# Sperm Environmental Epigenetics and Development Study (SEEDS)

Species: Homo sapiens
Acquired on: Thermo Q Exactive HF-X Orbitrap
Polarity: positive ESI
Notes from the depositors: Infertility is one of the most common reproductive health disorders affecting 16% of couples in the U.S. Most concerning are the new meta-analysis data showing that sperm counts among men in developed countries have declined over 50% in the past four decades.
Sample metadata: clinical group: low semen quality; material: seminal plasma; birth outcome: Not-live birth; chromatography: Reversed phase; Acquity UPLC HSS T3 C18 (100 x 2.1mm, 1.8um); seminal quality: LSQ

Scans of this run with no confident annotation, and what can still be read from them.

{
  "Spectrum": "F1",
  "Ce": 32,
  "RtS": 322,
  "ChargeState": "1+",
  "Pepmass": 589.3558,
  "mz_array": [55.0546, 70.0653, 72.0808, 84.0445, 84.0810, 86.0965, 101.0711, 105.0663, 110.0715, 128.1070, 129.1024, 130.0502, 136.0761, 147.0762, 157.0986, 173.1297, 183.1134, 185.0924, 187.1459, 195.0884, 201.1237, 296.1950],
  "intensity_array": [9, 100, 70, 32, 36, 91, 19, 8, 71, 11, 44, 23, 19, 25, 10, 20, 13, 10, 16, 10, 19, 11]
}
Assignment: Fragments with one fitting formula: 147.0762 C5H11N2O3+, 136.0761 C8H10NO+, 130.0502 C5H8NO3+, 129.1024 C6H13N2O+, 128.1070 C7H14NO+, 110.0715 C5H8N3+, 105.0663 C3H9N2O2+, 101.0711 C4H9N2O+, 86.0965 C5H12N+, 84.0810 C5H10N+, 84.0445 C4H6NO+, 72.0808 C4H10N+, 70.0653 C4H8N+, 55.0546 C4H7+. No formula scored well. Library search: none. The spectrum may be mixed.

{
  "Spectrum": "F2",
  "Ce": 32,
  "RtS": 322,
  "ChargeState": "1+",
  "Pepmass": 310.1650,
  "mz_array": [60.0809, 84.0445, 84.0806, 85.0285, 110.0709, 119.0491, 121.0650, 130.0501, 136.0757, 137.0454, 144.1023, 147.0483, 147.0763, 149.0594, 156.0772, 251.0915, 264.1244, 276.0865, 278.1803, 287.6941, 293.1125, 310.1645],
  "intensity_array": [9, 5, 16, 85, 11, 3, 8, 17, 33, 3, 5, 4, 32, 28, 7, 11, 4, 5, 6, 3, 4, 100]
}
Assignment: Fragments with one fitting formula: 147.0763 C5H11N2O3+, 144.1023 C7H14NO2+, 136.0757 C8H10NO+, 130.0501 C5H8NO3+, 121.0650 C8H9O+, 110.0709 C5H8N3+, 85.0285 C4H5O2+, 84.0806 C5H10N+, 84.0445 C4H6NO+, 60.0809 C3H10N+. No formula scored well. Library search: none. The spectrum may be mixed.

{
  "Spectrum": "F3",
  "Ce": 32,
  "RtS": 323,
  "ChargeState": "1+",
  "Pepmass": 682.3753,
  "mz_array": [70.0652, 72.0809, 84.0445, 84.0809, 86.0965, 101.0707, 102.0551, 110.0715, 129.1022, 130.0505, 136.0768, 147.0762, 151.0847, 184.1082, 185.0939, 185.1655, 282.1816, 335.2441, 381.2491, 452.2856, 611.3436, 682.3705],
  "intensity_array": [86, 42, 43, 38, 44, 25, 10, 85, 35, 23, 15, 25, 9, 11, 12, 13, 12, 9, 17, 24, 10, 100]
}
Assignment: Fragments with one fitting formula: 147.0762 C5H11N2O3+, 130.0505 C5H8NO3+, 129.1022 C6H13N2O+, 110.0715 C5H8N3+, 102.0551 C4H8NO2+, 101.0707 C4H9N2O+, 86.0965 C5H12N+, 84.0809 C5H10N+, 84.0445 C4H6NO+, 72.0809 C4H10N+, 70.0652 C4H8N+. No formula scored well. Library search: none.

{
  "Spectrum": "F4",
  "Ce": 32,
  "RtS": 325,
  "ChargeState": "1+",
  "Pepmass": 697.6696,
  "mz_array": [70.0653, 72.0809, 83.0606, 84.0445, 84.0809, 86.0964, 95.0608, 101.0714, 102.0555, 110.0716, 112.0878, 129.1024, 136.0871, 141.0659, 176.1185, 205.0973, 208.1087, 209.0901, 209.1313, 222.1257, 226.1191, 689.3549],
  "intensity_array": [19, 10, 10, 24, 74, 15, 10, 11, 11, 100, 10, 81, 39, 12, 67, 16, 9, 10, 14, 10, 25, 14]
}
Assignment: Fragments with one fitting formula: 141.0659 C6H9N2O2+, 136.0871 C7H10N3+, 129.1024 C6H13N2O+, 110.0716 C5H8N3+, 102.0555 C4H8NO2+, 101.0714 C4H9N2O+, 95.0608 C5H7N2+, 86.0964 C5H12N+, 84.0809 C5H10N+, 84.0445 C4H6NO+, 83.0606 C4H7N2+, 72.0809 C4H10N+, 70.0653 C4H8N+. No formula scored well. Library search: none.

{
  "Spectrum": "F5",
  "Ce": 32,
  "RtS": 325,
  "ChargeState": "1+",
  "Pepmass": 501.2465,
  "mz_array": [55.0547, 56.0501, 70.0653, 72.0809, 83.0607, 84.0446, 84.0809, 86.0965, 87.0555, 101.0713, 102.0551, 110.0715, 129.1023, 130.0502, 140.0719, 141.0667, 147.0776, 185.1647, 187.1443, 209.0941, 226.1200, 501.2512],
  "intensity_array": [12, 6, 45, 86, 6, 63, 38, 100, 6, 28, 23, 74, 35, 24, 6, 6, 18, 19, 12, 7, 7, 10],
  "assignment": ["C4H7+", "C3H6N+", "C4H8N+", "C4H10N+", "C4H7N2+", "C4H6NO+", "C5H10N+", "C5H12N+", "C3H7N2O+", "C4H9N2O+", "C4H8NO2+", "C5H8N3+", "C6H13N2O+", "C5H8NO3+", "", "C6H9N2O2+", "", "C10H21N2O+", "C9H19N2O2+", "", "", "precursor"]
}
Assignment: Tentative composition C24H33N6O6+. The call may need more than this one scan. Estimated probability 0.64. The spectrum may be mixed.
Candidates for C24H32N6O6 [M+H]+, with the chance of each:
- CC(O)C(NC(=O)C(N)Cc1cnc[nH]1)C(=O)N1CCCC1C(=O)NC(Cc1ccccc1)C(=O)O (in silico) (0.11)
- other (0.89)

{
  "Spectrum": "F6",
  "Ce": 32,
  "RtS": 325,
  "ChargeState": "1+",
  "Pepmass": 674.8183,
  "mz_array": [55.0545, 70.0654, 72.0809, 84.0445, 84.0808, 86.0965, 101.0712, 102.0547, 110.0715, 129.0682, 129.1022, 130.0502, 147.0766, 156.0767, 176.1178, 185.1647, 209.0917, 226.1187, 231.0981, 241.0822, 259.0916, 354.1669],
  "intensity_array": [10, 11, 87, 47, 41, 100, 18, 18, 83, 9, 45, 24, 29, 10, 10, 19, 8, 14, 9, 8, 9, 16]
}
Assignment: Fragments with one fitting formula: 156.0767 C6H10N3O2+, 147.0766 C5H11N2O3+, 130.0502 C5H8NO3+, 129.1022 C6H13N2O+, 110.0715 C5H8N3+, 102.0547 C4H8NO2+, 101.0712 C4H9N2O+, 86.0965 C5H12N+, 84.0808 C5H10N+, 84.0445 C4H6NO+, 72.0809 C4H10N+, 70.0654 C4H8N+, 55.0545 C4H7+. No formula scored well. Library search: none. The spectrum may be mixed.

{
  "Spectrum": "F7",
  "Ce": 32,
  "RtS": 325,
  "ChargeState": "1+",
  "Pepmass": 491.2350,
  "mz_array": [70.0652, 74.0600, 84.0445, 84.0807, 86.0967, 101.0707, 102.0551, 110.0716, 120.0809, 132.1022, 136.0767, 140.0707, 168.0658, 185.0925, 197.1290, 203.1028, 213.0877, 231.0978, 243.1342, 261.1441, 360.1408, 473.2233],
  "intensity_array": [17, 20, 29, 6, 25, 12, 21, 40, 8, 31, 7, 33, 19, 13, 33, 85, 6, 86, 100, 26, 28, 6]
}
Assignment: Fragments with one fitting formula: 168.0658 C8H10NO3+, 140.0707 C7H10NO2+, 132.1022 C6H14NO2+, 120.0809 C8H10N+, 110.0716 C5H8N3+, 102.0551 C4H8NO2+, 101.0707 C4H9N2O+, 86.0967 C5H12N+, 84.0807 C5H10N+, 84.0445 C4H6NO+, 74.0600 C3H8NO+, 70.0652 C4H8N+. No formula scored well. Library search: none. The spectrum may be mixed.

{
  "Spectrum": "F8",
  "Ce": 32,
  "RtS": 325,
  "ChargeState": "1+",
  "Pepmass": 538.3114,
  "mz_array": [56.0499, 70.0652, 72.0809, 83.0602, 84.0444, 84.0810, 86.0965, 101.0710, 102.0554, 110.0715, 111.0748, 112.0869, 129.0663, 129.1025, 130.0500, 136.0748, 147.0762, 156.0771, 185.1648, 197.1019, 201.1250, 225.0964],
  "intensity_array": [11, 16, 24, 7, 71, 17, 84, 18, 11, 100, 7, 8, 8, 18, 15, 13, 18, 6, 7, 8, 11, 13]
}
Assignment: Fragments with one fitting formula: 156.0771 C6H10N3O2+, 147.0762 C5H11N2O3+, 130.0500 C5H8NO3+, 129.1025 C6H13N2O+, 129.0663 C5H9N2O2+, 112.0869 C5H10N3+, 110.0715 C5H8N3+, 102.0554 C4H8NO2+, 101.0710 C4H9N2O+, 86.0965 C5H12N+, 84.0810 C5H10N+, 84.0444 C4H6NO+, 83.0602 C4H7N2+, 72.0809 C4H10N+, 70.0652 C4H8N+, 56.0499 C3H6N+. No formula scored well. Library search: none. The spectrum may be mixed.

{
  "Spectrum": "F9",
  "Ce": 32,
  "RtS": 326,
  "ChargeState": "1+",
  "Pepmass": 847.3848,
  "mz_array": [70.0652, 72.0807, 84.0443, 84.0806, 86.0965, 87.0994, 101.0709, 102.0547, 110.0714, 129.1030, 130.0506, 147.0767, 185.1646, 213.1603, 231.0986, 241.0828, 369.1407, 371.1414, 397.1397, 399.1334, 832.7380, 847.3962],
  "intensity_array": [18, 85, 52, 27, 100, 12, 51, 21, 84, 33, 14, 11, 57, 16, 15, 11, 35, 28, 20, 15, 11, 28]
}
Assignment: Fragments with one fitting formula: 147.0767 C5H11N2O3+, 110.0714 C5H8N3+, 102.0547 C4H8NO2+, 101.0709 C4H9N2O+, 86.0965 C5H12N+, 84.0806 C5H10N+, 84.0443 C4H6NO+, 72.0807 C4H10N+, 70.0652 C4H8N+. No formula scored well. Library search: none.

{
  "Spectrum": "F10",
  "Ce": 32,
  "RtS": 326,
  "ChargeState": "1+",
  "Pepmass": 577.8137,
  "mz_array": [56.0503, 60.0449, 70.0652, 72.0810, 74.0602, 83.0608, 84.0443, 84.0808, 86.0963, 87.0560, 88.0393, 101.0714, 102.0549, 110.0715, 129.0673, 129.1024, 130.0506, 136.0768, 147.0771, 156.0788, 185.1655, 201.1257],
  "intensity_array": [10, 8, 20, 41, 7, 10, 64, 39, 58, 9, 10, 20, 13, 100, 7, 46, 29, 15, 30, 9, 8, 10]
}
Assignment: Fragments with one fitting formula: 147.0771 C5H11N2O3+, 129.1024 C6H13N2O+, 110.0715 C5H8N3+, 102.0549 C4H8NO2+, 101.0714 C4H9N2O+, 88.0393 C3H6NO2+, 86.0963 C5H12N+, 84.0808 C5H10N+, 84.0443 C4H6NO+, 83.0608 C4H7N2+, 74.0602 C3H8NO+, 72.0810 C4H10N+, 70.0652 C4H8N+, 60.0449 C2H6NO+. No formula scored well. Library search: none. The spectrum may be mixed.

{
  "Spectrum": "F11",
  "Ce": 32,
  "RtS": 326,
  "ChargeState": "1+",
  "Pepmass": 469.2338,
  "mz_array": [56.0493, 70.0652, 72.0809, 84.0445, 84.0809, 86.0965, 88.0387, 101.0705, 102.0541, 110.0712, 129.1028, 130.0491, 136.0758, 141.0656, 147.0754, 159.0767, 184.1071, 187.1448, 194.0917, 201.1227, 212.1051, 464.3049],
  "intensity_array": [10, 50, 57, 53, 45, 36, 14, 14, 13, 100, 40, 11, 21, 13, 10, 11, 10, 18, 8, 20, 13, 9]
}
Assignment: Fragments with one fitting formula: 159.0767 C6H11N2O3+, 141.0656 C6H9N2O2+, 136.0758 C8H10NO+, 129.1028 C6H13N2O+, 110.0712 C5H8N3+, 101.0705 C4H9N2O+, 86.0965 C5H12N+, 84.0809 C5H10N+, 84.0445 C4H6NO+, 72.0809 C4H10N+, 70.0652 C4H8N+, 56.0493 C3H6N+. No formula scored well. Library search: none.

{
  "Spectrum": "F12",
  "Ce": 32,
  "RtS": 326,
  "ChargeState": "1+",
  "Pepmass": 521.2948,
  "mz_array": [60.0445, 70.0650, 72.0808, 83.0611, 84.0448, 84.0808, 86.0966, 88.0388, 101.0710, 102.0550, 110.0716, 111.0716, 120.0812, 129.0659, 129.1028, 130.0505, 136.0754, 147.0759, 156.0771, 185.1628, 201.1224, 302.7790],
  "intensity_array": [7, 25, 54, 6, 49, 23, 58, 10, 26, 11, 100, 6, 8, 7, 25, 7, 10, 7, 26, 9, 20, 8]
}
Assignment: Fragments with one fitting formula: 156.0771 C6H10N3O2+, 136.0754 C8H10NO+, 130.0505 C5H8NO3+, 129.1028 C6H13N2O+, 129.0659 C5H9N2O2+, 120.0812 C8H10N+, 110.0716 C5H8N3+, 102.0550 C4H8NO2+, 101.0710 C4H9N2O+, 88.0388 C3H6NO2+, 86.0966 C5H12N+, 84.0808 C5H10N+, 84.0448 C4H6NO+, 72.0808 C4H10N+, 70.0650 C4H8N+, 60.0445 C2H6NO+. No formula scored well. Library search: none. The spectrum may be mixed.

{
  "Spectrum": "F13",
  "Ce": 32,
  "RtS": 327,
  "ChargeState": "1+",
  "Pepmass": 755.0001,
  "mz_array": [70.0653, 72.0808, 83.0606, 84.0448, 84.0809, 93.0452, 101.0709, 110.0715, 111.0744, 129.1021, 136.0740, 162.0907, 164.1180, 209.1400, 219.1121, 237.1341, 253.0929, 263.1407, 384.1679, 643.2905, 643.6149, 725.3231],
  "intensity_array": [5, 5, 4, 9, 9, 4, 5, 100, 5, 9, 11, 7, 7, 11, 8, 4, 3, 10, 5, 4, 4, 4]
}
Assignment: Fragments with one fitting formula: 164.1180 C9H14N3+, 129.1021 C6H13N2O+, 110.0715 C5H8N3+, 84.0809 C5H10N+, 84.0448 C4H6NO+, 70.0653 C4H8N+. No formula scored well. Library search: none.

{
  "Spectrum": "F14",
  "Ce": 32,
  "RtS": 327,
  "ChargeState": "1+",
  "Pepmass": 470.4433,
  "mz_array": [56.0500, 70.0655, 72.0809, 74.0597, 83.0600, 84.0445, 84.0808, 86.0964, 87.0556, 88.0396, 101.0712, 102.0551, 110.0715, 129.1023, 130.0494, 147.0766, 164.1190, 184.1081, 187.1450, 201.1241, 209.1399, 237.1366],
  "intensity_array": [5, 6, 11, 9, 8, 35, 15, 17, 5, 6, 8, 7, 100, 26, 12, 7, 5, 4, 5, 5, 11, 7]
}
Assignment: Fragments with one fitting formula: 147.0766 C5H11N2O3+, 129.1023 C6H13N2O+, 110.0715 C5H8N3+, 102.0551 C4H8NO2+, 101.0712 C4H9N2O+, 88.0396 C3H6NO2+, 86.0964 C5H12N+, 84.0808 C5H10N+, 84.0445 C4H6NO+, 83.0600 C4H7N2+, 74.0597 C3H8NO+, 72.0809 C4H10N+, 70.0655 C4H8N+, 56.0500 C3H6N+. No formula scored well. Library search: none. The spectrum may be mixed.

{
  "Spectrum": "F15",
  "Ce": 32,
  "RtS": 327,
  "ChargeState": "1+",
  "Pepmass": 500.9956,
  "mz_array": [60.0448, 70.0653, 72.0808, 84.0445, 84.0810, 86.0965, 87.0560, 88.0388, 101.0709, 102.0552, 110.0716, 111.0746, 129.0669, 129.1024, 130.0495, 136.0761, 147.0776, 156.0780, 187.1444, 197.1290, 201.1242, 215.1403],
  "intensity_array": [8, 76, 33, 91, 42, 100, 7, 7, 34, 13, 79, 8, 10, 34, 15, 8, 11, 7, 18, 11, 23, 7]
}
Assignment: Fragments with one fitting formula: 136.0761 C8H10NO+, 130.0495 C5H8NO3+, 129.1024 C6H13N2O+, 110.0716 C5H8N3+, 102.0552 C4H8NO2+, 101.0709 C4H9N2O+, 87.0560 C3H7N2O+, 86.0965 C5H12N+, 84.0810 C5H10N+, 84.0445 C4H6NO+, 72.0808 C4H10N+, 70.0653 C4H8N+, 60.0448 C2H6NO+. No formula scored well. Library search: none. The spectrum may be mixed.

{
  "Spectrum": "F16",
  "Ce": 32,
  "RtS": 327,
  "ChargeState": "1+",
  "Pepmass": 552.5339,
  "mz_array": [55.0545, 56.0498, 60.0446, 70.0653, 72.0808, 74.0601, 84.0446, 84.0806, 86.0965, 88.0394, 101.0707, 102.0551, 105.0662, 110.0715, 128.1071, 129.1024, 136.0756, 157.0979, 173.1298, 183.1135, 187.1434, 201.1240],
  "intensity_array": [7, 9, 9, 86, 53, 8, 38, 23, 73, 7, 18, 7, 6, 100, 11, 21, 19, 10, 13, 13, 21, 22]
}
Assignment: Fragments with one fitting formula: 157.0979 C7H13N2O2+, 136.0756 C8H10NO+, 129.1024 C6H13N2O+, 128.1071 C7H14NO+, 110.0715 C5H8N3+, 105.0662 C3H9N2O2+, 102.0551 C4H8NO2+, 101.0707 C4H9N2O+, 88.0394 C3H6NO2+, 86.0965 C5H12N+, 84.0806 C5H10N+, 84.0446 C4H6NO+, 74.0601 C3H8NO+, 72.0808 C4H10N+, 70.0653 C4H8N+, 60.0446 C2H6NO+, 56.0498 C3H6N+, 55.0545 C4H7+. No formula scored well. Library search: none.

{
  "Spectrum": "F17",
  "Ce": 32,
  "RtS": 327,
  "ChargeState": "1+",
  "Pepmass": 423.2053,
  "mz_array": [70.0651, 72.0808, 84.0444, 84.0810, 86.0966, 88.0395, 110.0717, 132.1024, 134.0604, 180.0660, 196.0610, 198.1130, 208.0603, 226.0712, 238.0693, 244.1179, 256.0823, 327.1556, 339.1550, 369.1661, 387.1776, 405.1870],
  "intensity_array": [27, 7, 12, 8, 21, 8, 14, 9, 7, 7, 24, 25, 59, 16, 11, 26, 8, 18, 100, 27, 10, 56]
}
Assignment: Fragments with one fitting formula: 132.1024 C6H14NO2+, 110.0717 C5H8N3+, 88.0395 C3H6NO2+, 86.0966 C5H12N+, 84.0810 C5H10N+, 84.0444 C4H6NO+, 72.0808 C4H10N+, 70.0651 C4H8N+. No formula scored well. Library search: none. The spectrum may be mixed.

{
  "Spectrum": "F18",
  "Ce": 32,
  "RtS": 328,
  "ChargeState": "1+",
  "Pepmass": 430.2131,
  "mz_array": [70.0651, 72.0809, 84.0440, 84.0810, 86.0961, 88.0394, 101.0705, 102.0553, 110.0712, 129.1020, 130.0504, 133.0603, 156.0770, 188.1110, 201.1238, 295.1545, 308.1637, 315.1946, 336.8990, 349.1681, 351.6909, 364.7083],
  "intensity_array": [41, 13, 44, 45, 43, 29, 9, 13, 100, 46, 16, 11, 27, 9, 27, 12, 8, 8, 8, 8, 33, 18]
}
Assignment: Fragments with one fitting formula: 156.0770 C6H10N3O2+, 130.0504 C5H8NO3+, 129.1020 C6H13N2O+, 110.0712 C5H8N3+, 102.0553 C4H8NO2+, 101.0705 C4H9N2O+, 88.0394 C3H6NO2+, 86.0961 C5H12N+, 84.0810 C5H10N+, 84.0440 C4H6NO+, 72.0809 C4H10N+, 70.0651 C4H8N+. Tentative formulas, best first: C26H28N3O3+ (score 0.33, explains 83%). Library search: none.

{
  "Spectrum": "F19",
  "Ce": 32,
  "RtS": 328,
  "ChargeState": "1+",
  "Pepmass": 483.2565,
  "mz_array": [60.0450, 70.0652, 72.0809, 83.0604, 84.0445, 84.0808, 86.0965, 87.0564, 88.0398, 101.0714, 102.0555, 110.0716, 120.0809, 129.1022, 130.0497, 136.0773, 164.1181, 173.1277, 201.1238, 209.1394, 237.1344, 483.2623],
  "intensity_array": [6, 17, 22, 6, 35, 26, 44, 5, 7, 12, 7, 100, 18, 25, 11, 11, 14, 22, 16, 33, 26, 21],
  "assignment": ["C2H6NO+", "C4H8N+", "C4H10N+", "C4H7N2+", "C4H6NO+", "C5H10N+", "C5H12N+", "", "C3H6NO2+", "C4H9N2O+", "C4H8NO2+", "C5H8N3+", "C8H10N+", "C6H13N2O+", "C5H8NO3+", "", "C9H14N3+", "", "C9H17N2O3+", "", "", "precursor"]
}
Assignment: Tentative composition C21H35N6O7+. This ion alone may not settle the call. Estimated probability 0.69. The spectrum may be mixed.

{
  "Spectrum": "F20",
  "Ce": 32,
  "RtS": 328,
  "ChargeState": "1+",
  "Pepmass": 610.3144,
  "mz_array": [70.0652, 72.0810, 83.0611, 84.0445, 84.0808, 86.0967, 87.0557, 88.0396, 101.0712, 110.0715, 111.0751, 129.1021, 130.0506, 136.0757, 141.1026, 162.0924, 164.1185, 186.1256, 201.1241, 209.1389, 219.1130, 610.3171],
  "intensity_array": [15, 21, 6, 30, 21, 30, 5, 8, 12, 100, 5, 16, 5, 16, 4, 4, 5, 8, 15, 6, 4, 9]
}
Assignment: Fragments with one fitting formula: 164.1185 C9H14N3+, 136.0757 C8H10NO+, 130.0506 C5H8NO3+, 129.1021 C6H13N2O+, 110.0715 C5H8N3+, 101.0712 C4H9N2O+, 88.0396 C3H6NO2+, 86.0967 C5H12N+, 84.0808 C5H10N+, 84.0445 C4H6NO+, 72.0810 C4H10N+, 70.0652 C4H8N+. No formula scored well. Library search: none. The spectrum may be mixed.

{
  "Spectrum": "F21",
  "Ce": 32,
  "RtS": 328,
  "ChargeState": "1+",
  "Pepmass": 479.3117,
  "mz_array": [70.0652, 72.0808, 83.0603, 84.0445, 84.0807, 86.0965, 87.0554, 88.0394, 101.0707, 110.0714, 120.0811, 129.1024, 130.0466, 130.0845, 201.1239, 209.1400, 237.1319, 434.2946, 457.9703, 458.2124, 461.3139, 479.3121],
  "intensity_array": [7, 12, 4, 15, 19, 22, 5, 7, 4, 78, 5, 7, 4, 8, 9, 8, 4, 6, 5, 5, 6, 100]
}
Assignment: Fragments with one fitting formula: 129.1024 C6H13N2O+, 120.0811 C8H10N+, 110.0714 C5H8N3+, 101.0707 C4H9N2O+, 88.0394 C3H6NO2+, 87.0554 C3H7N2O+, 86.0965 C5H12N+, 84.0807 C5H10N+, 84.0445 C4H6NO+, 83.0603 C4H7N2+, 72.0808 C4H10N+, 70.0652 C4H8N+. No formula scored well. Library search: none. The spectrum may be mixed.

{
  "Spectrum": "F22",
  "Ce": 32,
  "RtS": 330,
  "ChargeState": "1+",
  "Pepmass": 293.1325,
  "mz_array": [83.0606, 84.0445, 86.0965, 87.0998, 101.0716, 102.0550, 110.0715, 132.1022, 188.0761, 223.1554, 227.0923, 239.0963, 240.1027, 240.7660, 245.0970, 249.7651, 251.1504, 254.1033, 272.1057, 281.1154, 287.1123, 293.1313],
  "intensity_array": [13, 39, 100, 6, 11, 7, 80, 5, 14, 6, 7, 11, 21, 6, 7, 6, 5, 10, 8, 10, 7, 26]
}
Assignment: Fragments with one fitting formula: 132.1022 C6H14NO2+, 110.0715 C5H8N3+, 102.0550 C4H8NO2+, 101.0716 C4H9N2O+, 86.0965 C5H12N+, 84.0445 C4H6NO+, 83.0606 C4H7N2+. No formula scored well. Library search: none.
